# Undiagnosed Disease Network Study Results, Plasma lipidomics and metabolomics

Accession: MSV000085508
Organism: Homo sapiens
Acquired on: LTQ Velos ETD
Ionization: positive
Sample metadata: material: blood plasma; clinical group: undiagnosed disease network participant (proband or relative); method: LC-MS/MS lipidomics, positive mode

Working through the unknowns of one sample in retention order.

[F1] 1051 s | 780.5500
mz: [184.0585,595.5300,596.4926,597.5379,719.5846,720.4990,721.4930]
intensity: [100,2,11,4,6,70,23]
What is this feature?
Best ion formula, uncertain: C44H79NO8P+. This scan alone may not settle the call.

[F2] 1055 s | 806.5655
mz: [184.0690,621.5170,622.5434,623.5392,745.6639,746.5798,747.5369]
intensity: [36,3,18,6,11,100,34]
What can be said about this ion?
Best ion formula, uncertain: C46H81NO8P+.

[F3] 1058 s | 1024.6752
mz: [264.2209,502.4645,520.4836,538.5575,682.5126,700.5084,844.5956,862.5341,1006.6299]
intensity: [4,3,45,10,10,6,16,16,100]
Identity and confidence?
Best ion formula, uncertain: C52H98NO18+. This scan alone may not settle the call. Some main peaks are unassigned, so the spectrum may be mixed.

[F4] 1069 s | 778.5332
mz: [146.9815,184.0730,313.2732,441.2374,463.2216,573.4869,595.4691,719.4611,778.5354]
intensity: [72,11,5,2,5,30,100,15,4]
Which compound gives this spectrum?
Best ion formula, uncertain: C42H78NNaO8P+. Class: Glycerophospholipids.
Assigned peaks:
146.9815 C2H5NaO4P+
313.2732 C19H37O3+
463.2216 C23H37NaO6P+
573.4869 C37H65O4+
719.4611 C39H69NaO8P+ (loss of C3H9N)
778.5354 C42H78NNaO8P+ precursor

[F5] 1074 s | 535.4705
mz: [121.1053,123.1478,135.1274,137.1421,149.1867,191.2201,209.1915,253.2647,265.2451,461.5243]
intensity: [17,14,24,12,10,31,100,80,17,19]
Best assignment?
Best ion formula, uncertain: C34H63O4+. This scan alone may not settle the call.

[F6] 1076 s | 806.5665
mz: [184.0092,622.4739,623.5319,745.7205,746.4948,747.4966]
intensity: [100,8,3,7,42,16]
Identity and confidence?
Best ion formula, uncertain: C46H81NO8P+.

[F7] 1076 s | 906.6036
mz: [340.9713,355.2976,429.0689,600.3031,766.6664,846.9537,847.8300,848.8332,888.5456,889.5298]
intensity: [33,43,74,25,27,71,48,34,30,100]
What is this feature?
Best ion formula, uncertain: C47H89NO13P+. This ion alone may not settle the call.

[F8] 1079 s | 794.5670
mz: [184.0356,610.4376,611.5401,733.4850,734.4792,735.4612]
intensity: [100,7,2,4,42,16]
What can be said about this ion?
Best ion formula, uncertain: C45H81NO8P+. This scan alone may not settle the call.
Assigned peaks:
184.0356 C4H11NO5P+

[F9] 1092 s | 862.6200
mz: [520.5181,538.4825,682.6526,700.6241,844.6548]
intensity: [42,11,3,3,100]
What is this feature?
Composition C46H88NO13+; not identified further. This scan alone may not settle the call. Some main peaks are unassigned, so the spectrum may be mixed.

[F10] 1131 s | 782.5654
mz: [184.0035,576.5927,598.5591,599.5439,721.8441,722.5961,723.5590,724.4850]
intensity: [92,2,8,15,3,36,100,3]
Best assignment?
Best ion formula, uncertain: C44H81NO8P+.

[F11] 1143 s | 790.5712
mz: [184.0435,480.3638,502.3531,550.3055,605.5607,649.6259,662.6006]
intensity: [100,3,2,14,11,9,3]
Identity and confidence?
Best ion formula, uncertain: C46H81NO7P+. Class: Glycerophospholipids. This scan alone may not settle the call.
Assigned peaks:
550.3055 C30H47O7P+•

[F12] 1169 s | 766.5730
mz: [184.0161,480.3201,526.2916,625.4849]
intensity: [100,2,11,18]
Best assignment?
Best ion formula, uncertain: C44H81NO7P+. Class: Glycerophospholipids. This scan alone may not settle the call.
Assigned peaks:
184.0161 C7H7NO3P+
526.2916 C27H45NO7P+

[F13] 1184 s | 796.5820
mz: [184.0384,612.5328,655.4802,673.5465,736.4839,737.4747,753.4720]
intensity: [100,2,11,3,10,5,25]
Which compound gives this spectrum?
C45H83NO8P+; most likely C45H82NO8P as [M+H]+. No structure assigned. Class: Glycerophospholipids.
Assigned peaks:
184.0384 C11H6NO2+

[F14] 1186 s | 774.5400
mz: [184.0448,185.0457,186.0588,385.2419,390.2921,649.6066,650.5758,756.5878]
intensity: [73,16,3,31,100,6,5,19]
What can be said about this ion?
Best ion formula, uncertain: C45H77NO7P+. This scan alone may not settle the call.

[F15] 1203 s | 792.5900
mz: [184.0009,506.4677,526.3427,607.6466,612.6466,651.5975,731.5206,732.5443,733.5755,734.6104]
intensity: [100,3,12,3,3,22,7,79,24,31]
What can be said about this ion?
Likely the lipid PC O-38:6 (C46H82NO7P, [M+H]+). This scan alone may not settle the call.
Assigned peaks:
184.0009 C3H7NO6P+
732.5443 C44H77O6P+•
733.5755 C44H80NO5P+•

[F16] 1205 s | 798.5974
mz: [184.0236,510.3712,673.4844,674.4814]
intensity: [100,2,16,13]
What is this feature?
Best ion formula, uncertain: C45H85NO8P+.
Assigned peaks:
184.0236 C7H6NO5+

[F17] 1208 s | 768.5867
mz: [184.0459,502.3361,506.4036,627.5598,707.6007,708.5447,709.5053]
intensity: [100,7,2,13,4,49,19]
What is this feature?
Best ion formula, uncertain: C44H83NO7P+.

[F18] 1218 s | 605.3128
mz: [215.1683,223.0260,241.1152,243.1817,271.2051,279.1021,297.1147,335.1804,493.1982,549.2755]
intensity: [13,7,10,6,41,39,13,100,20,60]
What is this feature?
Composition C33H51O6P2+; not identified further. This scan alone may not settle the call.

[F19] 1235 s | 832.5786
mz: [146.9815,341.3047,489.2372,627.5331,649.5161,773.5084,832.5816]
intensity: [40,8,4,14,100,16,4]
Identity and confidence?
A weak lead: PC 38:4, C46H84NO8P, [M+Na]+.
Assigned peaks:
146.9815 C2H5NaO4P+
341.3047 C21H41O3+
627.5331 C41H71O4+
773.5084 C43H75NaO8P+ (loss of C3H9N)
832.5816 C46H84NNaO8P+ precursor

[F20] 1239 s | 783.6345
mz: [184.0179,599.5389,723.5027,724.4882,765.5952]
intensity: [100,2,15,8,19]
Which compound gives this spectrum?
Likely the lipid SM 40:3;O2 (C45H87N2O6P, [M+H]+). This scan alone may not settle the call.

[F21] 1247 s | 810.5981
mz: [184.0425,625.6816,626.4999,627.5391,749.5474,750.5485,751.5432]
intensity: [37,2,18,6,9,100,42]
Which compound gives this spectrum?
Best ion formula, uncertain: C46H85NO8P+.

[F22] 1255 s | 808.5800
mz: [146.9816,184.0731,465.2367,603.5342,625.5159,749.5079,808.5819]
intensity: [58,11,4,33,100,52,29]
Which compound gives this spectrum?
Best ion formula, uncertain: C44H84NNaO8P+. Class: Glycerophospholipids.
Assigned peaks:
146.9816 C2H5NaO4P+
465.2367 C23H39NaO6P+
603.5342 C39H71O4+
749.5079 C41H75NaO8P+ (loss of C3H9N)
808.5819 C44H84NNaO8P+ precursor

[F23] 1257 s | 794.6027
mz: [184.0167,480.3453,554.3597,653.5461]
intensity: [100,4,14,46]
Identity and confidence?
Best ion formula, uncertain: C46H85NO7P+.

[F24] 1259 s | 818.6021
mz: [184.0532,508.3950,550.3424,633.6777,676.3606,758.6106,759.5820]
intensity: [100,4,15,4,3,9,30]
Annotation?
Best ion formula, uncertain: C46H86NNaO7P+. This ion alone may not settle the call.

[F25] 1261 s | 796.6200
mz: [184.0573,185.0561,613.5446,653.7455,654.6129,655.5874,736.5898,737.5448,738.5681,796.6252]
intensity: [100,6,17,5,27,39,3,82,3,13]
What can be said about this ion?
Best ion formula, uncertain: C46H87NO7P+. This scan alone may not settle the call.

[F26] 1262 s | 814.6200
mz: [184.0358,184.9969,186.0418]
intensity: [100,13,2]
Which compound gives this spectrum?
A weak lead: PC 38:3, C46H86NO8P, [M+H]+. The selected precursor is its M+2 isotope peak.

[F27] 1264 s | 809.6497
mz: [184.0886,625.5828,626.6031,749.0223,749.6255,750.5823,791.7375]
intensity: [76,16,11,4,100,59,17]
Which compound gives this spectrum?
Best ion formula, uncertain: C47H90N2O6P+. This scan alone may not settle the call.

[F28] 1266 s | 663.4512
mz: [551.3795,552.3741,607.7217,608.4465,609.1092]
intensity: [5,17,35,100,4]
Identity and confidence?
Composition C42H64O4P+; not identified further. This scan alone may not settle the call. Some main peaks are unassigned, so the spectrum may be mixed.

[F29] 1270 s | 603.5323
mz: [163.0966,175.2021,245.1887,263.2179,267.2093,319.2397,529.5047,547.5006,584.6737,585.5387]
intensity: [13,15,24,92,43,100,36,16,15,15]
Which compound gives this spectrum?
Best ion formula, uncertain: C39H71O4+. This scan alone may not settle the call.

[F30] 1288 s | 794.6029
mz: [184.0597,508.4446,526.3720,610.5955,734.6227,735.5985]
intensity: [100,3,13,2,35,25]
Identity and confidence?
Best ion formula, uncertain: C46H85NO7P+. Class: Glycerophospholipids.
Assigned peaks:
184.0597 C8H10NO4+
